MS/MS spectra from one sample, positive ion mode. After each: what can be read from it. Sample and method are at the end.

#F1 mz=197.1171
125.0581 7 C7H9O2+ (C4H8O lost)
135.1160 21 C10H15+ (CH2O3 lost)
137.0583 11 C8H9O2+ (C3H8O lost)
151.0735 8
151.1095 6
161.0945 11 C11H13O+ (2 H2O lost)
179.0685 7
179.1059 50 C11H15O2+ (H2O lost)
187.0527 7
197.1156 100 precursor
Identity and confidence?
[M+H]+ of C11H16O3; a weak lead is Loliolide, CC1(C)CC(O)CC2(C)OC(=O)C=C12 or something close to it. This scan alone may not settle the call. Eluted at 0.1 min.
Chance of each structure for C11H16O3 [M+H]+: Loliolide, CC1(C)CC(O)CC2(C)OC(=O)C=C12, p=44%; not listed, p=56%

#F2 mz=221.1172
121.0648 4 C8H9O+ (C5H8O2 lost)
161.0960 6 C11H13O+ (C2H4O2 lost)
165.0539 39 C9H9O3+ (C4H8 lost)
175.1106 8 C12H15O+ (CH2O2 lost)
179.1056 28 C11H15O2+ (C2H2O lost)
193.0866 5
193.1225 5
203.0704 6
203.1062 10 C13H15O2+ (H2O lost)
221.1156 100 precursor
What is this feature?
Likely formula C13H16O3 ([M+H]+, ion C13H17O3+). Eluted at 0.2 min.

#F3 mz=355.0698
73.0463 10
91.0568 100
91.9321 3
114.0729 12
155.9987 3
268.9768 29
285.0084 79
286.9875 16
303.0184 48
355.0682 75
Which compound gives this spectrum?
Likely siloxane background ion. This scan alone may not settle the call. Eluted at 0.2 min.

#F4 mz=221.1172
147.0790 5 C10H11O+ (C3H6O2 lost)
161.0950 4 C11H13O+ (C2H4O2 lost)
165.0538 38 C9H9O3+ (C4H8 lost)
175.0739 5 C11H11O2+ (C2H6O lost)
175.1100 5 C12H15O+ (CH2O2 lost)
179.1060 25 C11H15O2+ (C2H2O lost)
193.1201 5
203.0694 7
203.1051 10 C13H15O2+ (H2O lost)
221.1158 100 precursor
Annotation?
Likely formula C13H16O3 ([M+H]+, ion C13H17O3+). Eluted at 0.3 min.

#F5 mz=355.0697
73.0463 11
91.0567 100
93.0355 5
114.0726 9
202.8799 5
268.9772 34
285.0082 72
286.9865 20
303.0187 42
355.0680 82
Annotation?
Likely siloxane background ion. Eluted at 0.3 min.

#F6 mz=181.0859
121.0646 10 C8H9O+ (C2H4O2 lost)
135.0797 17 C9H11O+ (CH2O2 lost)
135.1167 12
139.0752 11 C8H11O2+ (C2H2O lost)
153.0549 13
153.0913 9
163.0390 10
163.0754 14 C10H11O2+ (H2O lost)
163.1117 12
181.0862 100 precursor
Identity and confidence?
Likely formula C10H12O3 ([M+H]+, ion C10H13O3+). This scan alone may not settle the call. Eluted at 0.4 min.
Chance of each structure for C10H12O3 [M+H]+: Anisyl acetate, COc1ccc(COC(C)=O)cc1, p=20%; COc1ccc(CCC(=O)O)cc1, p=3%; not listed, p=77%

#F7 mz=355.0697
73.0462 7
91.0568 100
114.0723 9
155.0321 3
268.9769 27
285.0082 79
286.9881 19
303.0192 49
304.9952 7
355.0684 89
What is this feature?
Likely siloxane background ion. This scan alone may not settle the call. Eluted at 0.4 min.

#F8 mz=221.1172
161.0963 5
165.0540 37 C9H9O3+ (C4H8 lost)
165.0905 5 C10H13O2+ (C3H4O lost)
175.0753 6 C11H11O2+ (C2H6O lost)
175.1118 6
179.1059 28 C11H15O2+ (C2H2O lost)
193.1227 4
203.0701 5
203.1056 9 C13H15O2+ (H2O lost)
221.1155 100 precursor
Identity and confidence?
Likely formula C13H16O3 ([M+H]+, ion C13H17O3+). This scan alone may not settle the call. Eluted at 0.4 min.

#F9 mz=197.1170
107.0851 9 C8H11+ (C3H6O3 lost)
123.0803 7 C8H11O+ (C3H6O2 lost)
133.1007 5 C10H13+ (CH2O2 + H2O lost)
135.1162 18 C10H15+ (CH2O3 lost)
137.0594 6 C8H9O2+ (C3H8O lost)
151.0749 7 C9H11O2+ (C2H6O lost)
161.0954 9 C11H13O+ (2 H2O lost)
179.0697 8
179.1056 52 C11H15O2+ (H2O lost)
197.1166 100 precursor
Which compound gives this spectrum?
Tentatively Loliolide, CC1(C)CC(O)CC2(C)OC(=O)C=C12 (C11H16O3, [M+H]+). Eluted at 0.5 min.
Chance of each structure for C11H16O3 [M+H]+: Loliolide, CC1(C)CC(O)CC2(C)OC(=O)C=C12, p=59%; not listed, p=41%

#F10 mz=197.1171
107.0853 8 C8H11+ (C3H6O3 lost)
109.0648 4 C7H9O+ (C4H8O2 lost)
127.0756 4 C7H11O2+ (C4H6O lost)
135.1160 20 C10H15+ (CH2O3 lost)
137.0960 7 C9H13O+ (C2H4O2 lost)
151.0749 9 C9H11O2+ (C2H6O lost)
161.0960 11 C11H13O+ (2 H2O lost)
179.0699 9
179.1056 45 C11H15O2+ (H2O lost)
197.1169 100 precursor
Annotation?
Tentatively Loliolide, CC1(C)CC(O)CC2(C)OC(=O)C=C12 (C11H16O3, [M+H]+). Eluted at 0.5 min.
Chance of each structure for C11H16O3 [M+H]+: Loliolide, CC1(C)CC(O)CC2(C)OC(=O)C=C12, p=59%; not listed, p=41%

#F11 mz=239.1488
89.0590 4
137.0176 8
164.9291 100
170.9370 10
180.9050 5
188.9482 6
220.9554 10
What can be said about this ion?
The ion is C10H23O6+. This scan alone may not settle the call. Some main peaks are unassigned, so the spectrum may be mixed. Eluted at 0.6 min.

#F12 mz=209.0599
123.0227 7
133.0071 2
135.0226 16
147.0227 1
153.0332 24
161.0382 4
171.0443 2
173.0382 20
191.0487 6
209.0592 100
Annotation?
Neutral losses: H2O to 191.0487, 2 H2O to 173.0382. No formula scored well. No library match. Eluted at 0.7 min.

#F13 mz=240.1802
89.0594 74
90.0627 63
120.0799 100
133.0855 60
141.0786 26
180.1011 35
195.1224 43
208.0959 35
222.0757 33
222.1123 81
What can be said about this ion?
The ion is C10H26NO5+. This scan alone may not settle the call. Eluted at 0.8 min.

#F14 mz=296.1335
84.0438 41 C4H6NO+
103.0381 16 C4H7O3+ (C7H15NO5 lost)
126.0542 11 C6H8NO2+ (C5H14O6 lost)
130.0494 14 C5H8NO3+ (C6H14O5 lost)
158.0804 48 C7H12NO3+ (C4H10O5 lost)
159.0640 14 C7H11O4+ (C4H11NO4 lost)
176.0912 25 C7H14NO4+ (C4H8O4 lost)
186.0753 38 C8H12NO4+ (C3H10O4 lost)
204.0858 100 C8H14NO5+ (C3H8O3 lost)
278.1218 26 C11H20NO7+ (H2O lost)
Annotation?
Tentatively bis(2,3-dihydroxypropyl) (2S)-2-aminopentanedioate, NC(CCC(=O)OCC(O)CO)C(=O)OCC(O)CO (C11H21NO8, [M+H]+). Likely class: Carboxylic acids and derivatives. Eluted at 0.8 min.
Chance of each structure for C11H21NO8 [M+H]+: bis(2,3-dihydroxypropyl) (2S)-2-aminopentanedioate, NC(CCC(=O)OCC(O)CO)C(=O)OCC(O)CO, p=63%; not listed, p=37%

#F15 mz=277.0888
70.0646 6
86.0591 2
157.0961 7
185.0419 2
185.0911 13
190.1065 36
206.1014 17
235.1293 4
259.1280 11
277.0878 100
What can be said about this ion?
Low-mass fragments fit 157.0961 C7H13N2O2+, 70.0646 C4H8N+. No formula scored well. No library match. Eluted at 0.8 min.

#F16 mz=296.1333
84.0438 41 C4H6NO+
103.0384 25 C4H7O3+ (C7H15NO5 lost)
152.0560 93
158.0805 45 C7H12NO3+ (C4H10O5 lost)
159.0644 17 C7H11O4+ (C4H11NO4 lost)
176.0909 25 C7H14NO4+ (C4H8O4 lost)
186.0751 44 C8H12NO4+ (C3H10O4 lost)
204.0857 100 C8H14NO5+ (C3H8O3 lost)
278.0872 25
278.1216 24 C11H20NO7+ (H2O lost)
Best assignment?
Tentatively bis(2,3-dihydroxypropyl) (2S)-2-aminopentanedioate, NC(CCC(=O)OCC(O)CO)C(=O)OCC(O)CO (C11H21NO8, [M+H]+). Likely class: Carboxylic acids and derivatives. Eluted at 0.8 min.
Chance of each structure for C11H21NO8 [M+H]+: bis(2,3-dihydroxypropyl) (2S)-2-aminopentanedioate, NC(CCC(=O)OCC(O)CO)C(=O)OCC(O)CO, p=61%; not listed, p=39%

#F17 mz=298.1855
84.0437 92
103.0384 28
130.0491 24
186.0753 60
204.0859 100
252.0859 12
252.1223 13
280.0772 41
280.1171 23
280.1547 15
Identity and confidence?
Ion formula probably C12H28NO7+. This spectrum alone may not be enough to confirm it. Eluted at 1.0 min.

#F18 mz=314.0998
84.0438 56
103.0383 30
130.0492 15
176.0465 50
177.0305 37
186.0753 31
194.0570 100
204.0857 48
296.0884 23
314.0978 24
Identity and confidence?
Neutral losses: H2O to 296.0884. Formula candidates: C10H21NO8P+ (91% of fragment height). If right, neutral C10H20NO8P, [M+H]+. If C10H21NO8P+: peaks explained: 296.0884 C10H19NO7P+, 204.0857 C8H14NO5+, 194.0570 C6H13NO4P+, 186.0753 C8H12NO4+, 177.0305 C6H10O4P+, 176.0465 C6H11NO3P+, 130.0492 C5H8NO3+, 103.0383 C4H7O3+, 84.0438 C4H6NO+. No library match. Eluted at 1.0 min.

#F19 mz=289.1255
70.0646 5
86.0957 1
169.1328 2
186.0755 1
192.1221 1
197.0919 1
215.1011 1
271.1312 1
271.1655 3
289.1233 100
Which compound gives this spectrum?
Low-mass fragments fit 169.1328 C9H17N2O+, 86.0957 C5H12N+, 70.0646 C4H8N+. No formula scored well. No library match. Eluted at 1.0 min.

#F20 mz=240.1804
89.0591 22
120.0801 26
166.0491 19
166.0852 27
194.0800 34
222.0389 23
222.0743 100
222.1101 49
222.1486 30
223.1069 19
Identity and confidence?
The ion is C10H26NO5+. This scan alone may not settle the call. Eluted at 1.1 min.

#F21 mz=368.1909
86.0958 85 C5H12N+
206.1377 49 C9H20NO4+ (C6H10O5 lost)
230.1369 23 C11H20NO4+ (C4H10O5 lost)
258.1324 23 C12H20NO5+ (C3H10O4 lost)
276.1433 28 C12H22NO6+ (C3H8O3 lost)
284.1476 100 C14H22NO5+ (CH8O4 lost)
332.1688 89 C15H26NO7+ (2 H2O lost)
350.0813 33
350.1301 23
350.1805 47
Best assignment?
Likely formula C15H29NO9 ([M+H]+, ion C15H30NO9+). Eluted at 1.1 min.

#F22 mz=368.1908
86.0958 54 C5H12N+
206.1379 33 C9H20NO4+ (C6H10O5 lost)
230.1375 23 C11H20NO4+ (C4H10O5 lost)
276.1432 19 C12H22NO6+ (C3H8O3 lost)
284.1479 100 C14H22NO5+ (CH8O4 lost)
322.0882 26
332.1688 67 C15H26NO7+ (2 H2O lost)
350.0824 30
350.1254 31
350.1800 54 C15H28NO8+ (H2O lost)
What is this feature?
Likely formula C15H29NO9 ([M+H]+, ion C15H30NO9+). Eluted at 1.2 min.

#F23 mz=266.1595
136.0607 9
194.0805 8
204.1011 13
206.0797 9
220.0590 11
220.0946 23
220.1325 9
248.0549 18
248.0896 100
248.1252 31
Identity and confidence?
Ion formula probably C11H24NO6+. This ion alone may not settle the call. Eluted at 1.2 min.

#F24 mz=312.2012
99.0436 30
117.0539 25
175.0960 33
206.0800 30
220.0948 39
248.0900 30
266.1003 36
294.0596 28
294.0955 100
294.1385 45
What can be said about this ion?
Ion formula probably C13H30NO7+. This spectrum alone may not be enough to confirm it. Eluted at 1.3 min.

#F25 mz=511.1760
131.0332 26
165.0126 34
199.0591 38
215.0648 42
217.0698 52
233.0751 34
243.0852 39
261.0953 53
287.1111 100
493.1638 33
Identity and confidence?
Neutral losses: H2O to 493.1638. Low-mass fragments fit 131.0332 C5H7O4+. No formula scored well. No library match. Eluted at 1.3 min.

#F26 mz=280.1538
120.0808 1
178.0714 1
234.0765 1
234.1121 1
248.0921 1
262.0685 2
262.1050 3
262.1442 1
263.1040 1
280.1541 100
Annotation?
Ion formula probably C15H22NO4+. This scan alone may not settle the call. Eluted at 1.3 min.

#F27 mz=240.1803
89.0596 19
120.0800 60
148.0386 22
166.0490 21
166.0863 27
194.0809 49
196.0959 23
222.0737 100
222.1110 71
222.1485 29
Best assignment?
The ion is C10H26NO5+. This scan alone may not settle the call. Eluted at 1.3 min.

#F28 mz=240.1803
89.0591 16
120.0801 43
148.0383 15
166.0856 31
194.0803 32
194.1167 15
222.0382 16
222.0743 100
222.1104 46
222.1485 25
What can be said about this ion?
The ion is C10H26NO5+. This scan alone may not settle the call. Eluted at 1.3 min.

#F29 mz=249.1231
144.0805 1 C10H10N+ (C3H7NO3 lost)
158.0959 1 C11H12N+ (C2H5NO3 lost)
187.1221 20 C12H15N2+ (CH2O3 lost)
189.0905 1 C12H13O2+ (CH4N2O lost)
202.0853 4 C12H12NO2+ (CH5NO lost)
221.0943 1
230.9457 1
231.0759 1
231.1124 12 C13H15N2O2+ (H2O lost)
249.1228 100 precursor
Annotation?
Likely formula C13H16N2O3 ([M+H]+, ion C13H17N2O3+). Eluted at 1.4 min.

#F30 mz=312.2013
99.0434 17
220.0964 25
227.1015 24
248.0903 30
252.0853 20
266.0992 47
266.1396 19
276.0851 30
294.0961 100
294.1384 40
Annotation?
Ion formula probably C13H30NO7+. This spectrum alone may not be enough to confirm it. Eluted at 1.5 min.

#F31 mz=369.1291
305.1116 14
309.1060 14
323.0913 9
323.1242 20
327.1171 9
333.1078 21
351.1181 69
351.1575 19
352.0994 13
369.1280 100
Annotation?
Ion formula probably C16H21N2O8+. This scan alone may not settle the call. Eluted at 1.5 min.

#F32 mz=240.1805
89.0591 7 C4H9O2+ (C6H17NO3 lost)
103.0383 12 C4H7O3+ (C6H19NO2 lost)
120.0802 100
133.0853 8
166.0857 4
195.1221 22 C8H19O5+ (C2H7N lost)
222.0749 6
222.1105 7
What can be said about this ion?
The ion is C10H26NO5+. Likely class: Organooxygen compounds. This scan alone may not settle the call. Eluted at 1.5 min.

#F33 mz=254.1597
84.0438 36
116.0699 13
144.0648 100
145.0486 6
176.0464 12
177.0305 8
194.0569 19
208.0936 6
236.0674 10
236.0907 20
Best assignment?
Ion formula probably C10H24NO6+. This scan alone may not settle the call. Eluted at 1.5 min.

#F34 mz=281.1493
70.0646 3 C4H8N+
72.0802 1 C4H10N+
136.0750 2 C8H10NO+ (C6H11NO3 lost)
235.1073 2 C12H15N2O3+ (C2H6O lost)
236.0901 1 C12H14NO4+ (C2H7N lost)
245.1281 3 C14H17N2O2+ (2 H2O lost)
263.1018 5
263.1381 12 C14H19N2O3+ (H2O lost)
264.0847 1
281.1488 100 precursor
What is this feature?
The ion is C14H21N2O4+. This scan alone may not settle the call. Eluted at 1.5 min.

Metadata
Source given for the study: environmental samples
Instrument: LTQ Orbitrap Elite
Preparation in this study: Water extracted by PPL solid-phase extraction; aerosol collected on quartz fiber filters and extracted; LC-MS/MS in positive mode on LTQ Orbitrap Elite.
Sample: method: LC-MS/MS positive mode, LTQ Orbitrap Elite; setting: surf zone; latitude and longitude as deposited: 32.58 N, 117.13 W; extract: PPL solid-phase extraction; material: seawater or river water; site: Imperial Beach
Dataset: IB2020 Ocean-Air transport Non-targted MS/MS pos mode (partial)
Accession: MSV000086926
